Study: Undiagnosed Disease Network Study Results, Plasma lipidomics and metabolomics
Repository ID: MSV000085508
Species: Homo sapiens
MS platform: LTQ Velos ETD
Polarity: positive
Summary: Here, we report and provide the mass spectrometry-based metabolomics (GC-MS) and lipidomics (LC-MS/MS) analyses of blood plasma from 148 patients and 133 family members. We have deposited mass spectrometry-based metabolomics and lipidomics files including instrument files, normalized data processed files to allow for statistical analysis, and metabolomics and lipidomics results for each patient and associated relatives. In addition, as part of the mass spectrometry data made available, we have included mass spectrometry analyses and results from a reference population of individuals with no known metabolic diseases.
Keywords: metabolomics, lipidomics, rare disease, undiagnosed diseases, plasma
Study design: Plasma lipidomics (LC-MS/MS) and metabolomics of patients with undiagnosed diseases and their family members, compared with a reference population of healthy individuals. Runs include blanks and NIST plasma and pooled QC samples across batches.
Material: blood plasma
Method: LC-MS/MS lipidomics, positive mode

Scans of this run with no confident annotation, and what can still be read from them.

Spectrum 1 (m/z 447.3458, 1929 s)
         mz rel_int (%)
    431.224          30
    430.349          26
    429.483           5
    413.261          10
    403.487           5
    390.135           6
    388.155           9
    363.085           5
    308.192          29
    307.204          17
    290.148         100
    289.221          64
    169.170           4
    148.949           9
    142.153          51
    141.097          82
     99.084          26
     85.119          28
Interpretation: Best ion formula, uncertain: C28H47O4+. Some main peaks are unassigned, so the spectrum may be mixed.

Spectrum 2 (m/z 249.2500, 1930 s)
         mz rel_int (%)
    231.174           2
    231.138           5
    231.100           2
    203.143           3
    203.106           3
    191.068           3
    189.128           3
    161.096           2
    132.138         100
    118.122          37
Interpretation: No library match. No confident formula.

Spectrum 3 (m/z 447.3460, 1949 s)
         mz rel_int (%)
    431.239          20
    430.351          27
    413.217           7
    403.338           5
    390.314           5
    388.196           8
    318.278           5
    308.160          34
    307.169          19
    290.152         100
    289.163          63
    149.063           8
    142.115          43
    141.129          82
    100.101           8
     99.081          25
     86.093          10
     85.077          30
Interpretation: Best ion formula, uncertain: C28H47O4+.

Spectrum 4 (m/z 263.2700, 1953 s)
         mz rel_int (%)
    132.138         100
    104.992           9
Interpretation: Best ion formula, uncertain: C14H35N2O2+. Estimated probability 0.74.
Peaks: 132.138 C7H18NO+

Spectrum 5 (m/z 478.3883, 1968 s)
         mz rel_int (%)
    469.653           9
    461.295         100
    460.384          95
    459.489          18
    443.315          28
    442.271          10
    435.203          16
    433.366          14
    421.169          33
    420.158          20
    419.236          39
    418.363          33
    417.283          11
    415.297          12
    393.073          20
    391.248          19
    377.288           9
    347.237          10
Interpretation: Best ion formula, uncertain: C29H52NO4+.

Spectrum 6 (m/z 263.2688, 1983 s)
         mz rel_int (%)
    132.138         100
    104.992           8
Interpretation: Best ion formula, uncertain: C14H35N2O2+. Estimated probability 0.74.
Peaks: 132.138 C7H18NO+

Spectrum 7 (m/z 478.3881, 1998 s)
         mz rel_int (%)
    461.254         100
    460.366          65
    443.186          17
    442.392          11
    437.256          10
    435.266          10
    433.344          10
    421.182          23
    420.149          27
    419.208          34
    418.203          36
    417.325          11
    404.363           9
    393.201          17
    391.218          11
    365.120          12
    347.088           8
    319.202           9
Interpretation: Best ion formula, uncertain: C29H52NO4+.

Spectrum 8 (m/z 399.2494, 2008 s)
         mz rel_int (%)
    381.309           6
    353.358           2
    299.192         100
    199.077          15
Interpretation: Ion formula C18H40O7P+; adduct and structure open. A better scan would help confirm this. Some main peaks are unassigned, so the spectrum may be mixed.

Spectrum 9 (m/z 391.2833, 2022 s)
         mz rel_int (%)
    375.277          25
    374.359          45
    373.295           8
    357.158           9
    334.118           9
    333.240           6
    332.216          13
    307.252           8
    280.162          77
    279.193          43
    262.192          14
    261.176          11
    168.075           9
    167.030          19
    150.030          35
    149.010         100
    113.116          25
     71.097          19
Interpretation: Best ion formula, uncertain: C24H39O4+. Some main peaks are unassigned, so the spectrum may be mixed.

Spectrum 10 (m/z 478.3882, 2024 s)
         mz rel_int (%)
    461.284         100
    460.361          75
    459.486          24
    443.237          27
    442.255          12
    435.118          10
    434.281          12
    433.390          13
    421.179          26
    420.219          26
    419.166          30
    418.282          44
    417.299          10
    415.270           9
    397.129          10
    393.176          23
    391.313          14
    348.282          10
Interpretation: Best ion formula, uncertain: C29H52NO4+. A better scan would help confirm this.
